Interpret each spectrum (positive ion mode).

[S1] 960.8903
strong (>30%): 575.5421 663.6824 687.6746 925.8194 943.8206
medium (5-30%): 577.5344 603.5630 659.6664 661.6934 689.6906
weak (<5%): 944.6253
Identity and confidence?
Ion formula probably C61H118NO6+. A better scan would help confirm this. tR 1773 s.

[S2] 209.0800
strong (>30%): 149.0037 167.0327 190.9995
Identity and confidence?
Precursor loses C3H6 to 167.0327. Ion formula probably C11H13O4+. A better scan would help confirm this. Much of the strong signal is not assigned to this ion. tR 1777 s.

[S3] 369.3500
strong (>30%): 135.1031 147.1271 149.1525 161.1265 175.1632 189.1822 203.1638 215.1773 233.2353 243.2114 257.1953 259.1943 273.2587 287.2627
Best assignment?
Ion formula probably C27H45+. Much of the strong signal is not assigned to this ion. tR 1780 s.

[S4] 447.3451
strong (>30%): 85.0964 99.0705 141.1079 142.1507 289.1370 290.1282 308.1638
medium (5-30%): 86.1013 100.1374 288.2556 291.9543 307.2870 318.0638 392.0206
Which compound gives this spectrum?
Ion formula probably C28H47O4+. Much of the strong signal is not assigned to this ion. tR 1782 s.

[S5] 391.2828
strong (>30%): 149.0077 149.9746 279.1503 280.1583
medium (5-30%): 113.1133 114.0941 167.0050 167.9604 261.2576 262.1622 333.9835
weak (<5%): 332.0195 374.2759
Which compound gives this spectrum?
Ion formula probably C24H39O4+. A better scan would help confirm this. Much of the strong signal is not assigned to this ion. tR 1790 s.

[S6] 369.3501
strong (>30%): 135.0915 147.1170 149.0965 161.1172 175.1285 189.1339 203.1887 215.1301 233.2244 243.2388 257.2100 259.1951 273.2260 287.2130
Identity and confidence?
Ion formula C27H45+; adduct and structure open. A better scan would help confirm this. Much of the strong signal is not assigned to this ion. tR 1791 s.

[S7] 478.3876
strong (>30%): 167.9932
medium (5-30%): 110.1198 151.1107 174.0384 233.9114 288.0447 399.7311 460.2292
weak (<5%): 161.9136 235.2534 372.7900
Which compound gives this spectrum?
Ion formula probably C29H52NO4+. A better scan would help confirm this. Much of the strong signal is not assigned to this ion. tR 1791 s.

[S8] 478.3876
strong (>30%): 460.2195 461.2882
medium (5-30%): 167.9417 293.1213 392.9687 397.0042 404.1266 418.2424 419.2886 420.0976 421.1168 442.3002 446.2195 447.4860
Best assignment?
Ion formula probably C29H52NO4+. A better scan would help confirm this. Much of the strong signal is not assigned to this ion. tR 1792 s.

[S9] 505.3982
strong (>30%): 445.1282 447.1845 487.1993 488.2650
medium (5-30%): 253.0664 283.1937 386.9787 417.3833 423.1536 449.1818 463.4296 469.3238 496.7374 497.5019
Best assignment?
Ion formula probably C30H53N2O4+. A better scan would help confirm this. Much of the strong signal is not assigned to this ion. tR 1801 s.

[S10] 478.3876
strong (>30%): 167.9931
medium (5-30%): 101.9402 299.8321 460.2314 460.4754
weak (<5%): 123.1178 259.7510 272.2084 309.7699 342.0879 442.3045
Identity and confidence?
Ion formula probably C29H52NO4+. A better scan would help confirm this. Much of the strong signal is not assigned to this ion. tR 1801 s.

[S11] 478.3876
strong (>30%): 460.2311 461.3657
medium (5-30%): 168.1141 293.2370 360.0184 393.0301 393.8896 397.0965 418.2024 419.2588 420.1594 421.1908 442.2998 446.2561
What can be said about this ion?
Ion formula probably C29H52NO4+. A better scan would help confirm this. Much of the strong signal is not assigned to this ion. tR 1802 s.

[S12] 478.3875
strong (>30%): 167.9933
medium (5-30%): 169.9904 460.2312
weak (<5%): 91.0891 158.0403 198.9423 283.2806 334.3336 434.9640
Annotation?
Ion formula probably C29H52NO4+. A better scan would help confirm this. Much of the strong signal is not assigned to this ion. tR 1811 s.

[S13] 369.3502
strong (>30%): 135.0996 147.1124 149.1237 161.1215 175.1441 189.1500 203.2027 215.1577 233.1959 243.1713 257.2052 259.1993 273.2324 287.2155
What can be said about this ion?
Ion formula C27H45+; adduct and structure open. A better scan would help confirm this. Much of the strong signal is not assigned to this ion. tR 1813 s.

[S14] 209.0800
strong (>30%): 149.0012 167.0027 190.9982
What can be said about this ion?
Ion formula probably C11H13O4+. Much of the strong signal is not assigned to this ion. tR 1817 s.

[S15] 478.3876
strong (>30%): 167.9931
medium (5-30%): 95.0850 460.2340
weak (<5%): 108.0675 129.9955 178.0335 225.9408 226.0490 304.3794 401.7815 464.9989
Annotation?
Ion formula probably C29H52NO4+. A better scan would help confirm this. tR 1822 s.

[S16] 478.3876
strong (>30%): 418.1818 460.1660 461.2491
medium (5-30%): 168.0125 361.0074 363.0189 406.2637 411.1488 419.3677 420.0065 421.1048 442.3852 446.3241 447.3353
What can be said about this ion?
Ion formula probably C29H52NO4+. Much of the strong signal is not assigned to this ion. tR 1823 s.

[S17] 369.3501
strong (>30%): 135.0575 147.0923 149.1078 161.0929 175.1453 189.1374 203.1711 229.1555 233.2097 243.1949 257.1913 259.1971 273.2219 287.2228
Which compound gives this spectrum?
Ion formula probably C27H45+. A better scan would help confirm this. Much of the strong signal is not assigned to this ion. tR 1826 s.

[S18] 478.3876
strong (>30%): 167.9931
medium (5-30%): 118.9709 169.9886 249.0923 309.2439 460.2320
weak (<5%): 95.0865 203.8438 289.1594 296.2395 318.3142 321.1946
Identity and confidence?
Ion formula probably C29H52NO4+. A better scan would help confirm this. Much of the strong signal is not assigned to this ion. tR 1832 s.

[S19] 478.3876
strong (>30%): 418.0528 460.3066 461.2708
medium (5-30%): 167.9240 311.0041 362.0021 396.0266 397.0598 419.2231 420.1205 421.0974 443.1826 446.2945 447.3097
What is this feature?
Ion formula probably C29H52NO4+. Much of the strong signal is not assigned to this ion. tR 1833 s.

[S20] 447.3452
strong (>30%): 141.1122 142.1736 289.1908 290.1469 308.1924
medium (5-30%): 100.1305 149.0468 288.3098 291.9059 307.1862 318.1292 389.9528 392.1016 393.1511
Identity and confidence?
Ion formula probably C28H47O4+. Much of the strong signal is not assigned to this ion. tR 1833 s.

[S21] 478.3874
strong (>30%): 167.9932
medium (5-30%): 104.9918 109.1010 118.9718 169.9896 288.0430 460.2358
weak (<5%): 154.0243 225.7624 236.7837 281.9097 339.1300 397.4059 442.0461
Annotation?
Ion formula probably C29H52NO4+. A better scan would help confirm this. Much of the strong signal is not assigned to this ion. tR 1845 s.

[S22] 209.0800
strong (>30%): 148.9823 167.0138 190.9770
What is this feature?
Ion formula probably C11H13O4+. Much of the strong signal is not assigned to this ion. tR 1848 s.

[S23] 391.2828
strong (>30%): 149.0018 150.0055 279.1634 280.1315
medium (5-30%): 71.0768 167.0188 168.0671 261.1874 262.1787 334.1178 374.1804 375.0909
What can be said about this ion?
Ion formula C24H39O4+; adduct and structure open. A better scan would help confirm this. Much of the strong signal is not assigned to this ion. tR 1852 s.

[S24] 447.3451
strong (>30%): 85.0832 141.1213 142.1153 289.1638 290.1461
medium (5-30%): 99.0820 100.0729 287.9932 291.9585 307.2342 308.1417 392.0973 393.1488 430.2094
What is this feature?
Ion formula probably C28H47O4+. Much of the strong signal is not assigned to this ion. tR 1853 s.

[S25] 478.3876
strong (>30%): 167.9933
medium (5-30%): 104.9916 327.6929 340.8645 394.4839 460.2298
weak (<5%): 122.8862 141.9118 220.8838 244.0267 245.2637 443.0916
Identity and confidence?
Ion formula probably C29H52NO4+. A better scan would help confirm this. Much of the strong signal is not assigned to this ion. tR 1855 s.

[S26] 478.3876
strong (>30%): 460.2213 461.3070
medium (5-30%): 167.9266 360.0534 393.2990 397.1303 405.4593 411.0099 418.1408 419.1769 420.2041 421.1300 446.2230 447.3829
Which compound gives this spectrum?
Ion formula probably C29H52NO4+. Much of the strong signal is not assigned to this ion. tR 1856 s.

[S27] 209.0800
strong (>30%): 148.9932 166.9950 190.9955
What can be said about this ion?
Ion formula probably C11H13O4+. A better scan would help confirm this. Much of the strong signal is not assigned to this ion. tR 1858 s.

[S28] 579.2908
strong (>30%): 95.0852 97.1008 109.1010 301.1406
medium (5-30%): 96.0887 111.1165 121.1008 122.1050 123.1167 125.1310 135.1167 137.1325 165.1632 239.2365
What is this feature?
Ion formula probably C32H44NaO8+. Another ion of the same compound would help confirm this. Confidence 0.71. tR 1858 s.

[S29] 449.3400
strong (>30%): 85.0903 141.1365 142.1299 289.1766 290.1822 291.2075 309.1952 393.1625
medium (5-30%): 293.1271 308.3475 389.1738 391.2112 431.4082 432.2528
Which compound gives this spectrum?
No formula scored well. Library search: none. tR 1861 s.

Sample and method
Organism: Homo sapiens
Acquired on: LTQ Velos ETD
Sample metadata: method: LC-MS/MS lipidomics, positive mode; material: blood plasma; clinical group: undiagnosed disease network participant (proband or relative)
Data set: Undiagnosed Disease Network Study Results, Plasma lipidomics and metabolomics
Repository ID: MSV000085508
